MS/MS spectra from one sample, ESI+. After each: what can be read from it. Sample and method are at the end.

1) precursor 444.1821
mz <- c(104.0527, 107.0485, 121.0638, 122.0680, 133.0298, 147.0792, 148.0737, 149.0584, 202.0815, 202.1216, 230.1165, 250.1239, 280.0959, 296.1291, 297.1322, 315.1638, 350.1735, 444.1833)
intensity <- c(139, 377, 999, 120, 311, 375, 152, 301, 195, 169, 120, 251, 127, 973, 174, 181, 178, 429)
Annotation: Fragments with one fitting formula: 107.0485 C7H7O+. Tentative formulas, best first: C24H30NO5S+ (score 0.18, explains 90%). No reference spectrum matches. RT 7.0 min.

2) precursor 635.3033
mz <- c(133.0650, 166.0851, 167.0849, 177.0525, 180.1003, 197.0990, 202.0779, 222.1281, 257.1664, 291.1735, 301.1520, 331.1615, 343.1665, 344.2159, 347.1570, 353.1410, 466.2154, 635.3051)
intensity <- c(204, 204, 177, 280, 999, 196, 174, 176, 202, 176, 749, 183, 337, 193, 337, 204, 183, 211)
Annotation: Ion formula probably C34H43N4O8+. This scan alone may not settle the call. RT 6.8 min.
Peak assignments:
  635.3051 = precursor
  466.2154 = C22H32N3O8+
  353.1410 = C15H21N4O6+
  347.1570 = C18H23N2O5+
  344.2159 = C16H30N3O5+
  343.1665 = C24H23O2+
  331.1615 = C18H23N2O4+
  301.1520 = C17H21N2O3+
  291.1735 = C21H23O+
  180.1003 = C10H14NO2+
  177.0525 = C10H9O3+
  167.0849 = C13H11+
  166.0851 = C9H12NO2+

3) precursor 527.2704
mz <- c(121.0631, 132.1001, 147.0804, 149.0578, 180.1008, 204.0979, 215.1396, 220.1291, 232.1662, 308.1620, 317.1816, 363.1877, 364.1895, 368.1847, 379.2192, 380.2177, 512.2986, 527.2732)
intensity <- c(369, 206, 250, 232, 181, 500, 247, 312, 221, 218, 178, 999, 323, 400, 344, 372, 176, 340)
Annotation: No formula scored well. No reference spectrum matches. RT 6.8 min.

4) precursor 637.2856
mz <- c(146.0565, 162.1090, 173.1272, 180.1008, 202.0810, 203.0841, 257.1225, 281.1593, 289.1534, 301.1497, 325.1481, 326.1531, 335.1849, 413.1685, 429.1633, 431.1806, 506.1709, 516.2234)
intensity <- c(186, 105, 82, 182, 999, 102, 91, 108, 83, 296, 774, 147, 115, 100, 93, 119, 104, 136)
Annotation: No formula scored well. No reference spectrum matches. RT 7.2 min.

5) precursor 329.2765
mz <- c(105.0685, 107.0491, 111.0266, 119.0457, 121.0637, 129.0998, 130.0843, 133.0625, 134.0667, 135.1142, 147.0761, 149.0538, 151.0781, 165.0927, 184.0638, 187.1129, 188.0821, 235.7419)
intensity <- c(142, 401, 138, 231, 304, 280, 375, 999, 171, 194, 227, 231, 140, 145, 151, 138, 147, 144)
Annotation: Ion formula probably C18H37N2O3+. This scan alone may not settle the call. Much of the strong signal is not assigned to this ion. RT 6.8 min.

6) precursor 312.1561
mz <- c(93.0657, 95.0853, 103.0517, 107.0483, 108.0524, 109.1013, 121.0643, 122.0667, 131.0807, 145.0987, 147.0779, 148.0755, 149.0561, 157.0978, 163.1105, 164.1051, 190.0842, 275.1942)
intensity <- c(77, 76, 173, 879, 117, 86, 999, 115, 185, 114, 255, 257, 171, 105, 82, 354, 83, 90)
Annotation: Likely formula C19H21NO3 ([M+H]+, ion C19H22NO3+). RT 6.8 min.
Peak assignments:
  190.0842 = C11H12NO2+
  164.1051 = C10H14NO+
  163.1105 = C11H15O+
  148.0755 = C9H10NO+
  121.0643 = C8H9O+
  109.1013 = C8H13+
  107.0483 = C7H7O+
  95.0853 = C7H11+

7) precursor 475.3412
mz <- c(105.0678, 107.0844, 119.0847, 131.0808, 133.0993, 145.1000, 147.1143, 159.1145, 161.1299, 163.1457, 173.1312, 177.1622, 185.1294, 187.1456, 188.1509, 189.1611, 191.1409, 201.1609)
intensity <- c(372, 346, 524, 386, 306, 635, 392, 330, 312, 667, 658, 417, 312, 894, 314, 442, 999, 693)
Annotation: Ion formula probably C29H47O5+. This scan alone may not settle the call. RT 6.7 min.

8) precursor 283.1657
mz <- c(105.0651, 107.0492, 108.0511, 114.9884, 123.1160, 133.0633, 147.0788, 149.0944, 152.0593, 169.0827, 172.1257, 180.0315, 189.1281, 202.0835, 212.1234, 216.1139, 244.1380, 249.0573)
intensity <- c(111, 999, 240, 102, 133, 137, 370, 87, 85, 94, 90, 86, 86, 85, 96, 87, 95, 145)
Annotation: Ion formula probably C19H23O2+. This scan alone may not settle the call. RT 6.8 min.
Peak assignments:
  149.0944 = C10H13O+
  147.0788 = C10H11O+
  133.0633 = C9H9O+
  123.1160 = C9H15+
  107.0492 = C7H7O+

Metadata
The study covers: Homo sapiens, Rattus norvegicus
Acquired on: maXis
Preparation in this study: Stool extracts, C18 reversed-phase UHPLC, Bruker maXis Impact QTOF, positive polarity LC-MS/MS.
Material: stool
Method: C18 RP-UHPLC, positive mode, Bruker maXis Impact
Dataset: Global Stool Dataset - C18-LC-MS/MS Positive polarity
Keywords: Stool
Accession: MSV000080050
